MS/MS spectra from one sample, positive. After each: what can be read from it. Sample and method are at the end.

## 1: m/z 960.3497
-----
69.0342 [37.9] "C4H5O+"
71.0499 [4.0]
83.0496 [15.4] "C5H7O+"
85.0289 [14.4] "C4H5O2+"
97.0289 [4.0] "C5H5O2+"
99.0442 [4.2] "C5H7O2+"
111.0443 [22.7] "C6H7O2+"
127.0391 [19.1] "C6H7O3+"
129.0547 [80.5] "C6H9O3+"
139.0390 [11.0] "C7H7O3+"
145.0495 [23.0] "C6H9O4+"
147.0440 [100.0] "C9H7O2+"
157.0495 [14.1] "C7H9O4+"
171.0650 [4.1] "C8H11O4+"
175.0600 [18.3] "C7H11O5+"
189.0756 [52.9] "C8H13O5+"
213.0908 [6.1] "C14H13O2+"
243.0496 [3.5]
265.0852 [5.1] "C17H13O3+"
273.0603 [37.8] "C11H13O8+"
293.0811 [6.4] "C18H13O4+"
309.0965 [15.1] "C15H17O7+"
321.0965 [12.0] "C16H17O7+"
417.1033 [22.5] "C17H21O12+"
435.1125 [5.6]
455.1339 [13.4] "C24H23O9+"
467.1339 [6.6] "C25H23O9+"
485.1438 [6.0]
-----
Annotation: Tentative composition C44H59NNaO21+. Another ion of the same compound would help confirm this. Estimated probability 0.84. Retention time: 5.4 min.

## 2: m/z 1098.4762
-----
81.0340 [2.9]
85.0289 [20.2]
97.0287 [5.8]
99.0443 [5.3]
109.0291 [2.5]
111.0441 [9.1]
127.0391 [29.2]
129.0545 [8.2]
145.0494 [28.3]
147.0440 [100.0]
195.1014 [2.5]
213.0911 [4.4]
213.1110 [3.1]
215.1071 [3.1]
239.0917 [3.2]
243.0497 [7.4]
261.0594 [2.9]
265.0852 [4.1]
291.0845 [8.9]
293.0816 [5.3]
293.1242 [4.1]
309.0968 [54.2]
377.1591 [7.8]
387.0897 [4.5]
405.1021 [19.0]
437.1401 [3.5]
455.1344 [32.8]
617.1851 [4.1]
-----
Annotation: Low-mass fragments fit 145.0494 C6H9O4+, 129.0545 C6H9O3+, 127.0391 C6H7O3+, 111.0441 C6H7O2+, 99.0443 C5H7O2+, 97.0287 C5H5O2+, 85.0289 C4H5O2+. No formula scored well. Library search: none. Retention time: 5.3 min.

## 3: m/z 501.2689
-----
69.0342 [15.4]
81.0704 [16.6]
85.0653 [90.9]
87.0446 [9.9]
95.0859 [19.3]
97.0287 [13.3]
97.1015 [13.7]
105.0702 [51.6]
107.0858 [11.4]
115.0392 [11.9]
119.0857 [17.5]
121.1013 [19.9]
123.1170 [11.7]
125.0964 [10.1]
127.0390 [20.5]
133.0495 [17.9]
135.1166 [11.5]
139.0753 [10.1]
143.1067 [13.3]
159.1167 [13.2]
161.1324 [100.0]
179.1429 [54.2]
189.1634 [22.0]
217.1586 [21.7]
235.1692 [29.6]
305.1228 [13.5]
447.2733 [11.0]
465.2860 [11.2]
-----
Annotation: Ranked ion formulas (unconfirmed): C25H41O10+ 0.83. Assuming C25H41O10+: assigned ions: 305.1228 C13H21O8+, 235.1692 C15H23O2+, 217.1586 C15H21O+, 189.1634 C14H21+, 179.1429 C12H19O+, 161.1324 C12H17+, 159.1167 C12H15+, 143.1067 C8H15O2+, 139.0753 C8H11O2+, 135.1166 C10H15+, 133.0495 C5H9O4+, 127.0390 C6H7O3+, 125.0964 C8H13O+, 123.1170 C9H15+, 121.1013 C9H13+, 119.0857 C9H11+, 115.0392 C5H7O3+, 107.0858 C8H11+, 105.0702 C8H9+, 97.1015 C7H13+, 97.0287 C5H5O2+, 95.0859 C7H11+, 87.0446 C4H7O2+, 85.0653 C5H9O+, 81.0704 C6H9+, 69.0342 C4H5O+. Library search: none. Retention time: 4.9 min.

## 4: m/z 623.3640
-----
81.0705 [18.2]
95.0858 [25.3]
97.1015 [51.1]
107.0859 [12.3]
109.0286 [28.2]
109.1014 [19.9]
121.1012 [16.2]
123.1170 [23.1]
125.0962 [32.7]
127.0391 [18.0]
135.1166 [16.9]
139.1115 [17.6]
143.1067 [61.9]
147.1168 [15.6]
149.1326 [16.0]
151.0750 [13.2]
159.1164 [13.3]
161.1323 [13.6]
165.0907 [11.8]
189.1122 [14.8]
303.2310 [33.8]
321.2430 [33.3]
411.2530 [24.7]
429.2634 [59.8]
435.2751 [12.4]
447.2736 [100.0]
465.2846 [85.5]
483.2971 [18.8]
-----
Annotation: Low-mass fragments fit 161.1323 C12H17+, 159.1164 C12H15+, 149.1326 C11H17+, 147.1168 C11H15+, 143.1067 C8H15O2+, 139.1115 C9H15O+, 135.1166 C10H15+, 127.0391 C6H7O3+, 125.0962 C8H13O+, 123.1170 C9H15+, 121.1012 C9H13+, 109.1014 C8H13+, 109.0286 C6H5O2+, 107.0859 C8H11+, 97.1015 C7H13+, 95.0858 C7H11+, 81.0705 C6H9+. Ranked ion formulas (unconfirmed): C31H51N4O9+ 0.22. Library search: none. Retention time: 4.8 min.

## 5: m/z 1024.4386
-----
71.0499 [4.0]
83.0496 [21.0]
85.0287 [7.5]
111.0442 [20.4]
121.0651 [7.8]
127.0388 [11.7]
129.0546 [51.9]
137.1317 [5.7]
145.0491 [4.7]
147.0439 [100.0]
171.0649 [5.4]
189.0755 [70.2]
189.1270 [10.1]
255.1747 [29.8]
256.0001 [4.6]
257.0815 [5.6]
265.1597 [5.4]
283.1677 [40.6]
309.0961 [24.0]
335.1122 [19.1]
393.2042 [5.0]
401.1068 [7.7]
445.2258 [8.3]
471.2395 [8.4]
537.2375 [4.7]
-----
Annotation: Low-mass fragments fit 129.0546 C6H9O3+, 127.0388 C6H7O3+, 121.0651 C8H9O+, 111.0442 C6H7O2+, 85.0287 C4H5O2+, 83.0496 C5H7O+. No formula scored well. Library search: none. Retention time: 6.0 min.

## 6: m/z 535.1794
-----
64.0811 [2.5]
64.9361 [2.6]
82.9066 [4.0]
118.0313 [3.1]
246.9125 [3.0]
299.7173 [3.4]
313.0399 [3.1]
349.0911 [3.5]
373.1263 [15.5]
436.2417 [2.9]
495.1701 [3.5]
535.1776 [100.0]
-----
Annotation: Ion formula C24H32NaO12+; adduct and structure open. Another ion of the same compound would help confirm this. Retention time: 2.0 min.

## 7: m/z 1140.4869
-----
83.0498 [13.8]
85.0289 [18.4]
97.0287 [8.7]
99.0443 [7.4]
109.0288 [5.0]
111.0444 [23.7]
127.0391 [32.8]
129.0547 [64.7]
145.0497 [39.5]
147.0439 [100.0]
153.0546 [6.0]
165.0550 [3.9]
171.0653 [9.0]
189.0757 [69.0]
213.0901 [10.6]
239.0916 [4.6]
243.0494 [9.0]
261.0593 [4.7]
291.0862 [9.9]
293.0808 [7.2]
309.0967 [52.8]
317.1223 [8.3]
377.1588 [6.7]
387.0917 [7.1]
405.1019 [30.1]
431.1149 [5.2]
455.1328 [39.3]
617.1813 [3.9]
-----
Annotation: Low-mass fragments fit 171.0653 C8H11O4+, 153.0546 C8H9O3+, 145.0497 C6H9O4+, 129.0547 C6H9O3+, 127.0391 C6H7O3+, 111.0444 C6H7O2+, 109.0288 C6H5O2+, 99.0443 C5H7O2+, 97.0287 C5H5O2+, 85.0289 C4H5O2+, 83.0498 C5H7O+. No formula scored well. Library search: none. Retention time: 5.7 min.

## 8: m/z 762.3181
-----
69.0341 [10.0] "C4H5O+"
83.0497 [4.9] "C5H7O+"
111.0443 [9.8] "C6H7O2+"
129.0547 [28.2] "C6H9O3+"
147.0440 [100.0] "C9H7O2+"
189.0757 [35.1] "C8H13O5+"
309.0967 [9.5] "C15H17O7+"
335.1125 [11.2] "C17H19O7+"
-----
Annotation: Tentative composition C32H53NNaO18+. Another ion of the same compound would help confirm this. Estimated probability 0.64. Retention time: 5.2 min.

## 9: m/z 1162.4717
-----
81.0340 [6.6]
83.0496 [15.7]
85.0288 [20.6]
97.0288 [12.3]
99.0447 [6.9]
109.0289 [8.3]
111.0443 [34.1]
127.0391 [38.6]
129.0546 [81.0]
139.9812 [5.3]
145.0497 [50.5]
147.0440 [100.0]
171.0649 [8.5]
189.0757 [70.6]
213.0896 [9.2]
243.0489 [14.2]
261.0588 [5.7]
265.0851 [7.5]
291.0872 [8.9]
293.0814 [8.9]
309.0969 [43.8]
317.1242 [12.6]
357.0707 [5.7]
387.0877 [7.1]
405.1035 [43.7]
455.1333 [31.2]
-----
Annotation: Low-mass fragments fit 145.0497 C6H9O4+, 129.0546 C6H9O3+, 127.0391 C6H7O3+, 111.0443 C6H7O2+, 109.0289 C6H5O2+, 97.0288 C5H5O2+, 85.0288 C4H5O2+, 83.0496 C5H7O+, 81.0340 C5H5O+. No formula scored well. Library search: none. Retention time: 5.8 min.

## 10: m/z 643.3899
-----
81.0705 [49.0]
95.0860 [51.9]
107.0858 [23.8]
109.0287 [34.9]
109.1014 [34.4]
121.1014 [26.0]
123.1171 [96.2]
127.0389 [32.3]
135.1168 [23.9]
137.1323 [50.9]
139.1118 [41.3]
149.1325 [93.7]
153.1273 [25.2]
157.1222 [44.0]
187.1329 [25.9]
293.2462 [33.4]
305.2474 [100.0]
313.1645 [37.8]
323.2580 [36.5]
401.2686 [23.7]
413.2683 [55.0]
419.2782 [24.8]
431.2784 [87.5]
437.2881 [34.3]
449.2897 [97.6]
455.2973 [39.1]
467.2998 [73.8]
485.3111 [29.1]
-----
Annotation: Low-mass fragments fit 157.1222 C9H17O2+, 153.1273 C10H17O+, 149.1325 C11H17+, 139.1118 C9H15O+, 137.1323 C10H17+, 135.1168 C10H15+, 127.0389 C6H7O3+, 123.1171 C9H15+, 121.1014 C9H13+, 109.1014 C8H13+, 109.0287 C6H5O2+, 107.0858 C8H11+, 95.0860 C7H11+, 81.0705 C6H9+. No formula scored well. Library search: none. Retention time: 4.8 min.

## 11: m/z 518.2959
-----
59.0499 [3.5]
85.0288 [4.2] "C4H5O2+"
85.0653 [4.0] "C5H9O+"
87.0446 [9.3] "C4H7O2+"
95.0860 [11.0] "C7H11+"
97.0287 [5.9] "C5H5O2+"
100.1123 [4.4]
105.0550 [14.8] "C4H9O3+"
113.0597 [5.6] "C6H9O2+"
123.0806 [5.7] "C8H11O+"
127.0393 [6.4] "C6H7O3+"
135.1165 [6.2] "C10H15+"
145.0494 [7.3] "C6H9O4+"
147.0438 [4.0] "C9H7O2+"
149.0962 [16.3] "C10H13O+"
161.1321 [6.2] "C12H17+"
163.1115 [7.6] "C11H15O+"
164.0416 [3.7]
165.1273 [6.7] "C11H17O+"
177.0542 [5.4] "C10H9O3+"
189.0554 [5.7] "C11H9O3+"
189.1278 [15.7] "C13H17O+"
191.1427 [3.4]
207.1379 [100.0] "C13H19O2+"
231.0860 [3.5]
249.0966 [16.6] "C10H17O7+"
252.2329 [4.9] "C16H30NO+"
518.3010 [5.7] "precursor"
-----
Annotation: Tentative composition C25H44NO10+. Estimated probability 0.55. Retention time: 4.7 min.

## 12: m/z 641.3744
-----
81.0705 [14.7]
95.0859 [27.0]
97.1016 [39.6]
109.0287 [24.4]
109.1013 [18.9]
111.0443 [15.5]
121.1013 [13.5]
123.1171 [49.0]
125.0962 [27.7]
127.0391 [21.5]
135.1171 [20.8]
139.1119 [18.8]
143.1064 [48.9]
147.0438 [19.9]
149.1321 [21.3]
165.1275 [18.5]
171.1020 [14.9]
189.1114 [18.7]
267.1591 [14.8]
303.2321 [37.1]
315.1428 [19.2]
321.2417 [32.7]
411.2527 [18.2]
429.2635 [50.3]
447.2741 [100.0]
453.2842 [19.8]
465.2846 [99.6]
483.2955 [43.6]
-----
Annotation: Low-mass fragments fit 171.1020 C9H15O3+, 165.1275 C11H17O+, 149.1321 C11H17+, 143.1064 C8H15O2+, 139.1119 C9H15O+, 135.1171 C10H15+, 127.0391 C6H7O3+, 125.0962 C8H13O+, 123.1171 C9H15+, 121.1013 C9H13+, 111.0443 C6H7O2+, 109.1013 C8H13+, 109.0287 C6H5O2+, 97.1016 C7H13+, 95.0859 C7H11+. No formula scored well. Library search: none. Retention time: 4.9 min.

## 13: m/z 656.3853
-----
81.0704 [10.4] "C6H9+"
95.0861 [9.4] "C7H11+"
97.1015 [25.3] "C7H13+"
109.0285 [17.1] "C6H5O2+"
109.1012 [14.6] "C8H13+"
121.1012 [21.6] "C9H13+"
123.1170 [7.4] "C9H15+"
125.0960 [15.2] "C8H13O+"
127.0392 [16.2] "C6H7O3+"
135.1163 [12.9] "C10H15+"
139.1118 [14.0] "C9H15O+"
143.1066 [32.7] "C8H15O2+"
147.1165 [10.9] "C11H15+"
149.1330 [10.2] "C11H17+"
163.1119 [11.6] "C11H15O+"
181.1220 [18.3] "C11H17O2+"
275.2007 [8.1] "C18H27O2+"
291.2310 [11.2] "C19H31O2+"
301.2161 [31.7] "C20H29O2+"
319.2268 [28.8] "C20H31O3+"
337.2373 [25.5] "C20H33O4+"
427.2492 [14.7]
437.2527 [8.3]
445.2568 [23.5]
451.2690 [9.6]
463.2679 [100.0]
481.2799 [57.6]
499.2898 [8.2]
-----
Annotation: Tentative composition C30H58NO14+. A better scan would help confirm this. Estimated probability 0.70. Retention time: 5.0 min.

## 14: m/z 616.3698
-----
69.0342 [4.4] "C4H5O+"
85.0290 [15.8] "C4H5O2+"
95.0860 [5.9] "C7H11+"
97.0289 [4.8] "C5H5O2+"
105.0186 [17.8] "C3H5O4+"
107.0858 [4.4] "C8H11+"
109.0287 [7.1] "C6H5O2+"
109.1014 [15.5] "C8H13+"
121.1016 [3.9]
127.0390 [22.0] "C6H7O3+"
133.1011 [4.1] "C10H13+"
145.0492 [12.3] "C6H9O4+"
149.1325 [10.6] "C11H17+"
159.0285 [5.7] "C6H7O5+"
161.1326 [4.6] "C12H17+"
163.0387 [5.6] "C9H7O3+"
163.1480 [4.1] "C12H19+"
175.1483 [6.0] "C13H19+"
187.1473 [4.0]
189.1636 [4.4] "C14H21+"
205.1588 [4.4] "C14H21O+"
207.1745 [15.7] "C14H23O+"
215.1794 [3.9]
231.0491 [10.8] "C9H11O7+"
257.2260 [18.8] "C19H29+"
297.2574 [38.9] "C22H33+"
315.2681 [100.0] "C22H35O+"
333.2795 [3.8]
-----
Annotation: Tentative composition C31H54NO11+. Estimated probability 0.87. Retention time: 5.6 min.

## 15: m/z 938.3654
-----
69.0342 [38.2] "C4H5O+"
71.0499 [5.1] "C4H7O+"
83.0496 [19.2] "C5H7O+"
85.0289 [14.2] "C4H5O2+"
97.0287 [6.5] "C5H5O2+"
99.0445 [7.8] "C5H7O2+"
111.0443 [32.5] "C6H7O2+"
127.0391 [28.7] "C6H7O3+"
129.0547 [100.0] "C6H9O3+"
139.0390 [21.9] "C7H7O3+"
145.0494 [34.6] "C6H9O4+"
147.0440 [81.7] "C9H7O2+"
157.0495 [29.5] "C7H9O4+"
171.0652 [5.7] "C8H11O4+"
175.0600 [39.9] "C7H11O5+"
189.0756 [65.5] "C8H13O5+"
213.0906 [8.2] "C14H13O2+"
243.0501 [6.6] "C10H11O7+"
265.0847 [7.5]
273.0604 [52.1] "C11H13O8+"
293.0799 [10.9] "C18H13O4+"
309.0975 [12.1] "C15H17O7+"
321.0964 [9.3] "C16H17O7+"
417.1033 [28.3] "C17H21O12+"
435.1135 [8.4] "C17H23O13+"
455.1329 [17.8] "C24H23O9+"
467.1331 [6.4] "C25H23O9+"
485.1464 [7.8]
-----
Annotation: Likely formula C44H56O21 ([M+NH4]+, ion C44H60NO21+). Estimated probability 0.83. Retention time: 5.4 min.

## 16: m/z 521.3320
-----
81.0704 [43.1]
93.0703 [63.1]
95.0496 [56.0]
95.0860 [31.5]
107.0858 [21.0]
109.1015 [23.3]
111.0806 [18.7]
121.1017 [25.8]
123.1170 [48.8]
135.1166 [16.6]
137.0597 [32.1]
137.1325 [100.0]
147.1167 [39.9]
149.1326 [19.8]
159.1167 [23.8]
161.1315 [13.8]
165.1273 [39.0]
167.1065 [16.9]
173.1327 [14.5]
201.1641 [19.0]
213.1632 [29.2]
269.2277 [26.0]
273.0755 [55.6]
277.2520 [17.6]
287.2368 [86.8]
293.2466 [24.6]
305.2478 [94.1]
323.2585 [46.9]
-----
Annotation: Low-mass fragments fit 173.1327 C13H17+, 165.1273 C11H17O+, 159.1167 C12H15+, 149.1326 C11H17+, 147.1167 C11H15+, 137.1325 C10H17+, 135.1166 C10H15+, 123.1170 C9H15+, 121.1017 C9H13+, 111.0806 C7H11O+, 109.1015 C8H13+, 107.0858 C8H11+, 95.0860 C7H11+, 95.0496 C6H7O+, 93.0703 C7H9+, 81.0704 C6H9+. No formula scored well. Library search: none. Retention time: 5.2 min.

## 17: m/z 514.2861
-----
71.0862 [19.8] "C5H11+"
85.0290 [31.2] "C4H5O2+"
97.0288 [6.0] "C5H5O2+"
99.0808 [87.7] "C6H11O+"
127.0390 [14.5] "C6H7O3+"
129.1277 [11.3] "C8H17O+"
140.0707 [5.1]
145.0495 [32.0] "C6H9O4+"
163.0596 [10.6] "C6H11O5+"
164.1068 [14.2] "C10H14NO+"
173.1535 [100.0] "C10H21O2+"
192.1018 [83.4] "C11H14NO2+"
263.1023 [5.8]
291.0972 [14.0]
313.1170 [6.1]
323.1237 [89.5]
341.1125 [8.2]
359.1224 [2.5]
371.1236 [2.7]
373.1388 [9.6]
375.1179 [5.5]
387.1185 [4.1]
436.1873 [4.1]
438.1992 [3.1]
454.1956 [11.7]
464.1808 [8.1]
482.1920 [48.7]
496.2096 [12.6]
-----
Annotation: Tentative composition C22H44NO12+. Estimated probability 0.80. Retention time: 4.9 min.

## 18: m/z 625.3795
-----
81.0704 [46.2] "C6H9+"
95.0859 [53.6] "C7H11+"
107.0858 [24.4] "C8H11+"
109.0287 [31.0] "C6H5O2+"
109.1014 [37.7] "C8H13+"
111.0807 [23.2] "C7H11O+"
121.1013 [35.1] "C9H13+"
123.1169 [98.4] "C9H15+"
127.0391 [30.1] "C6H7O3+"
133.1012 [18.7] "C10H13+"
135.1167 [27.1] "C10H15+"
137.1325 [47.0] "C10H17+"
139.1117 [46.5] "C9H15O+"
147.1168 [21.1] "C11H15+"
149.1325 [90.3] "C11H17+"
153.1273 [22.7] "C10H17O+"
157.1221 [35.5] "C9H17O2+"
187.1326 [24.1] "C10H19O3+"
293.2475 [22.6] "C19H33O2+"
305.2475 [100.0] "C20H33O2+"
313.1645 [42.4] "C16H25O6+"
323.2583 [39.0] "C20H35O3+"
413.2679 [33.7]
431.2788 [49.8]
437.2898 [27.1]
449.2891 [67.1]
455.2988 [20.3]
467.3008 [45.9]
-----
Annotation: Tentative composition C30H57O13+. Estimated probability 0.70. Retention time: 4.8 min.

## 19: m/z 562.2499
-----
81.0705 [9.3] "C6H9+"
83.0495 [3.1]
85.0289 [3.2]
97.0652 [4.5] "C6H9O+"
121.0650 [5.1] "C8H9O+"
125.0598 [29.4] "C7H9O2+"
133.0647 [3.1]
139.0752 [3.8]
143.0703 [41.9] "C7H11O3+"
145.1015 [8.9] "C11H13+"
147.1167 [5.4] "C11H15+"
151.0757 [4.9] "C9H11O2+"
159.1169 [3.7]
163.1116 [46.0] "C11H15O+"
173.0961 [24.3] "C12H13O+"
177.1272 [5.3] "C12H17O+"
187.1116 [19.8] "C13H15O+"
189.1275 [5.0] "C13H17O+"
191.1066 [31.9] "C12H15O2+"
205.1223 [32.3] "C13H17O2+"
209.1173 [5.1] "C12H17O3+"
215.1067 [40.6] "C14H15O2+"
233.1170 [100.0] "C14H17O3+"
251.1273 [20.5] "C14H19O4+"
269.1381 [16.3] "C14H21O5+"
365.1595 [3.7]
383.1687 [6.5]
562.2557 [4.3] "precursor"
-----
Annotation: Likely formula C25H36O13 ([M+NH4]+, ion C25H40NO13+). Estimated probability 0.83. Retention time: 4.9 min.

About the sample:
Organism or sample type: Amelanchier arborea
Instrument: Orbitrap Fusion
Sample: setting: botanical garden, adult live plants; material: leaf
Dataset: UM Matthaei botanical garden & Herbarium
